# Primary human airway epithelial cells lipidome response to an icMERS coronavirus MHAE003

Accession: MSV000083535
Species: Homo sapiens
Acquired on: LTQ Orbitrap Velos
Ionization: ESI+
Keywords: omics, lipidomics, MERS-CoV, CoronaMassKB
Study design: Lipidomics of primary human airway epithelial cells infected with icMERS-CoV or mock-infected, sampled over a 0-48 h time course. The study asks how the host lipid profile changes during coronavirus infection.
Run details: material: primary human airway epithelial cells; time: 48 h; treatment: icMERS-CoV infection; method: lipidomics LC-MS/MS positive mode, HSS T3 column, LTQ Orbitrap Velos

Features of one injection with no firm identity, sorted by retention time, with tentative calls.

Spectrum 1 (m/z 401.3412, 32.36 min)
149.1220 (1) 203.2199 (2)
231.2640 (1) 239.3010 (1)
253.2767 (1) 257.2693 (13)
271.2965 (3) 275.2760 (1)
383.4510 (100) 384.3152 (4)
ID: Ion formula C27H45O2+; adduct and structure open. This scan alone may not settle the call. Much of the strong signal is not assigned to this ion.

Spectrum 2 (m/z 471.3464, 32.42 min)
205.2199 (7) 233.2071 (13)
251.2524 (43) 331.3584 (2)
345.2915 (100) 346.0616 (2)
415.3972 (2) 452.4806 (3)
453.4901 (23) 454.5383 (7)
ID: Tentative composition C30H47O4+. This scan alone may not settle the call. Much of the strong signal is not assigned to this ion.

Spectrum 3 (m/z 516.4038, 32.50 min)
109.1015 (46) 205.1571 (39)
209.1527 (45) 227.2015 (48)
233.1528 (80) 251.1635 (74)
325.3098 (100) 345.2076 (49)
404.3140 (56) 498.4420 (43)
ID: Tentative composition C32H54NO4+. (p = 0.59).
Peak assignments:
109.1015 C8H13+
209.1527 C13H21O2+
227.2015 C14H27O2+
233.1528 C15H21O2+
251.1635 C15H23O3+
325.3098 C21H41O2+ (loss of C11H13NO2)
345.2076 C21H29O4+ (loss of C11H25N)
404.3140 C25H42NO3+ (loss of C7H12O)

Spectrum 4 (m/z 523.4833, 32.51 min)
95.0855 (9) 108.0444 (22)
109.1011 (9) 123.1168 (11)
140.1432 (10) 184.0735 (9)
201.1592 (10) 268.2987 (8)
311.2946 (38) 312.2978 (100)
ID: By mass alone: 140.1432 C9H18N+, 123.1168 C9H15+, 109.1011 C8H13+, 95.0855 C7H11+.

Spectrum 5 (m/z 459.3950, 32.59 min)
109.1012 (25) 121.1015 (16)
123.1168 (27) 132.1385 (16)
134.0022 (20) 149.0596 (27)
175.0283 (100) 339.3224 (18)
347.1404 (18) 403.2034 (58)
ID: By mass alone: 132.1385 C7H18NO+, 123.1168 C9H15+, 121.1015 C9H13+, 109.1012 C8H13+.

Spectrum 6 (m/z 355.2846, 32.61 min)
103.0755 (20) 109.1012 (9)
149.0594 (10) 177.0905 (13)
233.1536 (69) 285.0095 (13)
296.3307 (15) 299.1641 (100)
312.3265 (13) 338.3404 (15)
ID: Tentative composition C21H39O4+. This spectrum alone may not be enough to confirm it.

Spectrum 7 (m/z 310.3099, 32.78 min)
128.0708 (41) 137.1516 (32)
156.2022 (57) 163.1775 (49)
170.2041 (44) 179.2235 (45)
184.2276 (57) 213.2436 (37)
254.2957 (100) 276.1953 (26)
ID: Ion formula C20H40NO+; adduct and structure open. Much of the strong signal is not assigned to this ion.

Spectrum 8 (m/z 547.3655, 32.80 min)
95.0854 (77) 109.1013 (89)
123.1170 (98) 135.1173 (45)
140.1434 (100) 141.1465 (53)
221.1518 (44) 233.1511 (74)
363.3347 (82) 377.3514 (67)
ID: By mass alone: 140.1434 C9H18N+, 135.1173 C10H15+, 123.1170 C9H15+, 109.1013 C8H13+, 95.0854 C7H11+.

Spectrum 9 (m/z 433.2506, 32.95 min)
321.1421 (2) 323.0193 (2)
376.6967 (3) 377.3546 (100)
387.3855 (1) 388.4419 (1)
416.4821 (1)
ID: Tentative composition C25H38O4P+. This scan alone may not settle the call. Much of the strong signal is not assigned to this ion.

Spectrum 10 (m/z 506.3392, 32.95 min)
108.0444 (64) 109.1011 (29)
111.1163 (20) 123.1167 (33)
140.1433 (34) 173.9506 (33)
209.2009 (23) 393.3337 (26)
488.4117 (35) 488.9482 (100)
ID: By mass alone: 140.1433 C9H18N+, 123.1167 C9H15+, 111.1163 C8H15+, 109.1011 C8H13+.

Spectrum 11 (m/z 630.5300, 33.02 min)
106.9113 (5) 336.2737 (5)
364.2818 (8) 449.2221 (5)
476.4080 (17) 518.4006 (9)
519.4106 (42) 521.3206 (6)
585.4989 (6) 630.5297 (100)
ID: Reads as inorganic or metal-containing ion. This scan alone may not settle the call. (p = 0.78)

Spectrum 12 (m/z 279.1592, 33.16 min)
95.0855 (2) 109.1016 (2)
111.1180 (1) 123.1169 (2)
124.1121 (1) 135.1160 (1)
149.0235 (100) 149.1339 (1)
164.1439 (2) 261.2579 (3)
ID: Tentatively Dibutyl phthalate, CCCCOC(=O)c1ccccc1C(=O)OCCCC or a related isomer (C16H22O4, [M+H]+). Likely class: Benzene and substituted derivatives. (p = 0.52).
Peak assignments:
149.0235 C8H5O3+ (loss of C8H18O)
Ranked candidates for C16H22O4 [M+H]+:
Dibutyl phthalate, CCCCOC(=O)c1ccccc1C(=O)OCCCC 52%
Diisobutyl phthalate, CC(C)COC(=O)c1ccccc1C(=O)OCC(C)C 7%
MEHP, CCCCC(CC)COC(=O)c1ccccc1C(=O)O 5%
none of these 36%

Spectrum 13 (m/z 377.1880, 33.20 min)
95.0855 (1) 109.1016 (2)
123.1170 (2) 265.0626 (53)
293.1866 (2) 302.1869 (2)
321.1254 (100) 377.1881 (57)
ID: Tentative composition C21H30O4P+. Likely class: Organic phosphoric acids and derivatives. (p = 0.65).
Peak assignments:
265.0626 C13H14O4P+ (loss of C8H16)
321.1254 C17H22O4P+ (loss of C4H8)
377.1881 C21H30O4P+ precursor
Ranked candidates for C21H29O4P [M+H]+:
bis(4-tert-butylphenyl) methyl phosphate, COP(=O)(Oc1ccc(C(C)(C)C)cc1)Oc1ccc(C(C)(C)C)cc1 10%
bis(2-tert-butylphenyl) methyl phosphate, COP(=O)(Oc1ccccc1C(C)(C)C)Oc1ccccc1C(C)(C)C 4%
none of these 86%

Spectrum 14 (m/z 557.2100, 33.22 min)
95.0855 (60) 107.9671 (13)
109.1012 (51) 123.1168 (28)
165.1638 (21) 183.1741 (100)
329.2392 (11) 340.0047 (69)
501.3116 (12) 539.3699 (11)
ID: By mass alone: 165.1638 C12H21+, 123.1168 C9H15+, 109.1012 C8H13+, 95.0855 C7H11+.

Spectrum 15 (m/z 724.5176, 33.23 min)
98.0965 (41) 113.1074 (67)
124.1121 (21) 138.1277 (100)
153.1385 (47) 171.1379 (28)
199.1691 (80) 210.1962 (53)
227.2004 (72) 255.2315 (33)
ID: By mass alone: 153.1385 C9H17N2+, 138.1277 C9H16N+, 124.1121 C8H14N+, 113.1074 C6H13N2+, 98.0965 C6H12N+.

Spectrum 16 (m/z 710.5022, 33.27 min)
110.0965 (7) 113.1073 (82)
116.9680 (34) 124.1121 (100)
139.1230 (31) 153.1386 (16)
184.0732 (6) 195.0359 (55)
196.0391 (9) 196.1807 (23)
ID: By mass alone: 153.1386 C9H17N2+, 139.1230 C8H15N2+, 124.1121 C8H14N+, 113.1073 C6H13N2+, 110.0965 C7H12N+.

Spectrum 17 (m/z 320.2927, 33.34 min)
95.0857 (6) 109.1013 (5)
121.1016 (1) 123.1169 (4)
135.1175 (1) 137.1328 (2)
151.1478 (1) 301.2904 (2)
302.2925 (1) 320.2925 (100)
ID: By mass alone: 151.1478 C11H19+, 123.1169 C9H15+, 109.1013 C8H13+, 95.0857 C7H11+. Formula candidates: C21H38NO+ (73% of fragment height).

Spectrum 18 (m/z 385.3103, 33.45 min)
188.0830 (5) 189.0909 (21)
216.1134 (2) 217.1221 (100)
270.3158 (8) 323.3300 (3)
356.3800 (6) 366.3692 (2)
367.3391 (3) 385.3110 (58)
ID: Formula candidates: C26H41O2+ (64% of fragment height). If C26H41O2+: peaks explained: 217.1221 C14H17O2+, 189.0909 C12H13O2+.

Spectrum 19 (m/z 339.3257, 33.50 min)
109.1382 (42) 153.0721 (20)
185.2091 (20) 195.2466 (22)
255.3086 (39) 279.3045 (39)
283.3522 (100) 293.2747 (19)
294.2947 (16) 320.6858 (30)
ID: C22H43O2+; most likely C22H42O2 as [M+H]+. No structure assigned. Much of the strong signal is not assigned to this ion.

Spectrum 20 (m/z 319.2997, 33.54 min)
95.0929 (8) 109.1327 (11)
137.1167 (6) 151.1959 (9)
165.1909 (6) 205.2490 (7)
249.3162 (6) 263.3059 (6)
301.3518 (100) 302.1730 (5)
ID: Ion formula C22H39O+; adduct and structure open. This scan alone may not settle the call. Much of the strong signal is not assigned to this ion.

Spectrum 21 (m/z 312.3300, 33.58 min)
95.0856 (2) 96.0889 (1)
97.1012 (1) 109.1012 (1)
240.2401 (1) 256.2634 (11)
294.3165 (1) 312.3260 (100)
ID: By mass alone: 109.1012 C8H13+, 97.1012 C7H13+, 95.0856 C7H11+.

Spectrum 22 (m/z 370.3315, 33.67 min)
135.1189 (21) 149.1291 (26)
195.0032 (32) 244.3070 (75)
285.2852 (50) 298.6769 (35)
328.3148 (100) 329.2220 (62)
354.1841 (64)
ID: Tentative composition C22H44NO3+. Much of the strong signal is not assigned to this ion.

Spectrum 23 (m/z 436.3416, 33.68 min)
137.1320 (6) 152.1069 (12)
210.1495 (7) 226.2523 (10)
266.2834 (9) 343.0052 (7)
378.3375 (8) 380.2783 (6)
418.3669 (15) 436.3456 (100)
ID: Tentative composition C26H46NO4+. This scan alone may not settle the call. (p = 0.73).
Peak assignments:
137.1320 C10H17+
152.1069 C9H14NO+
210.1495 C12H20NO2+
226.2523 C15H32N+
266.2834 C18H36N+ (loss of C8H10O4)
378.3375 C24H44NO2+ (loss of C2H2O2)
380.2783 C22H38NO4+ (loss of C4H8)
436.3456 C26H46NO4+ precursor
Ranked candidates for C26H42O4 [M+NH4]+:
Maxacalcitol, C=C1C(=CC=C2CCCC3(C)C2CCC3C(C)OCCC(C)(C)O)CC(O)CC1O 22%
none of these 78%

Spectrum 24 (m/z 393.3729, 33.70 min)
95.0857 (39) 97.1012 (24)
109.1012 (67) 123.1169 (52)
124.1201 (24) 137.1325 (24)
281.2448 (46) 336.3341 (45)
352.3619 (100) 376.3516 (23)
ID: Tentative composition C26H49O2+.

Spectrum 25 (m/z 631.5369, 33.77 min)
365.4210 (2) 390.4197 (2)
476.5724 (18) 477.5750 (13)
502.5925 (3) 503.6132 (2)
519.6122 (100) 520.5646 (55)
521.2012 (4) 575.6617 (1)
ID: Reads as inorganic or metal-containing ion. This scan alone may not settle the call. (p = 0.78)

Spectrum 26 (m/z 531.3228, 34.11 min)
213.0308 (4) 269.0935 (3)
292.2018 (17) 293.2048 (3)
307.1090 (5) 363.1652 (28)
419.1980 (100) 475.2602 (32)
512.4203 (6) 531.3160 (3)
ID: Tentative composition C31H48O5P+. (p = 0.62).
Peak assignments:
213.0308 C9H10O4P+
307.1090 C16H20O4P+
419.1980 C23H32O5P+ (loss of C8H16)
475.2602 C27H40O5P+ (loss of C4H8)

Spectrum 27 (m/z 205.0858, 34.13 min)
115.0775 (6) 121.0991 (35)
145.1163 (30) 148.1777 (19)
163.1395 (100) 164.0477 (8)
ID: Tentative composition C12H13O3+. Possibly formed in the source. Much of the strong signal is not assigned to this ion.

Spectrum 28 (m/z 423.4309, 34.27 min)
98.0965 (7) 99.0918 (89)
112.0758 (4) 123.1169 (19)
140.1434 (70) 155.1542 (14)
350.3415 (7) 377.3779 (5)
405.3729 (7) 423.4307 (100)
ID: Tentatively N-(2,2,6,6-tetramethylpiperidin-4-yl)octadecanamide, CCCCCCCCCCCCCCCCCC(=O)NC1CC(C)(C)NC(C)(C)C1 or a related isomer (C27H54N2O, [M+H]+). (p = 0.65).
Peak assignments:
98.0965 C6H12N+
99.0918 C5H11N2+
112.0758 C6H10NO+
123.1169 C9H15+
140.1434 C9H18N+
155.1542 C9H19N2+
350.3415 C23H44NO+ (loss of C4H11N)
377.3779 C26H49O+ (loss of CH6N2)
423.4307 C27H55N2O+ precursor
Ranked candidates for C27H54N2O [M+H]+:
N-(2,2,6,6-tetramethylpiperidin-4-yl)octadecanamide, CCCCCCCCCCCCCCCCCC(=O)NC1CC(C)(C)NC(C)(C)C1 65%
none of these 35%

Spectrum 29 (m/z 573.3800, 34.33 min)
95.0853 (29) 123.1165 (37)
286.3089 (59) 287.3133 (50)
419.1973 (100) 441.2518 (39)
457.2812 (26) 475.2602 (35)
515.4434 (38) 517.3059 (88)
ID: By mass alone: 123.1165 C9H15+, 95.0853 C7H11+.

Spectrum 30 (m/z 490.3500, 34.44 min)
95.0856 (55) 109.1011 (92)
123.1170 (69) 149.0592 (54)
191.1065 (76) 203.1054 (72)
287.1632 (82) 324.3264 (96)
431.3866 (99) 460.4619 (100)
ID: By mass alone: 123.1170 C9H15+, 109.1011 C8H13+, 95.0856 C7H11+.

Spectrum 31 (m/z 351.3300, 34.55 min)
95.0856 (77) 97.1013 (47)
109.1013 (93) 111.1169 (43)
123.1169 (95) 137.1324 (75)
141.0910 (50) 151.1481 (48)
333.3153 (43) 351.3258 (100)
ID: By mass alone: 151.1481 C11H19+, 137.1324 C10H17+, 123.1169 C9H15+, 111.1169 C8H15+, 109.1013 C8H13+, 97.1013 C7H13+, 95.0856 C7H11+.

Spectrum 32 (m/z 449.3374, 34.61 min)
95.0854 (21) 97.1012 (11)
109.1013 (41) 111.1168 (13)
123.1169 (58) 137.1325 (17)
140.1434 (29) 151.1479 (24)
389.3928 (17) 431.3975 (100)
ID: By mass alone: 151.1479 C11H19+, 140.1434 C9H18N+, 137.1325 C10H17+, 123.1169 C9H15+, 111.1168 C8H15+, 109.1013 C8H13+, 97.1012 C7H13+, 95.0854 C7H11+.

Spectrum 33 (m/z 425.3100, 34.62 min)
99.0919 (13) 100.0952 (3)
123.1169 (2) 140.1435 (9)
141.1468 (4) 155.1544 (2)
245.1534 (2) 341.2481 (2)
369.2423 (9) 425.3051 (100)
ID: By mass alone: 155.1544 C9H19N2+, 140.1435 C9H18N+, 123.1169 C9H15+, 99.0919 C5H11N2+.

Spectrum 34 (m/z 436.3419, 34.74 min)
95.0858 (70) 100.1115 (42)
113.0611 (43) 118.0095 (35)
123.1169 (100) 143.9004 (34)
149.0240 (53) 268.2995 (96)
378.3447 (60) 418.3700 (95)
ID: Tentative composition C26H46NO4+.
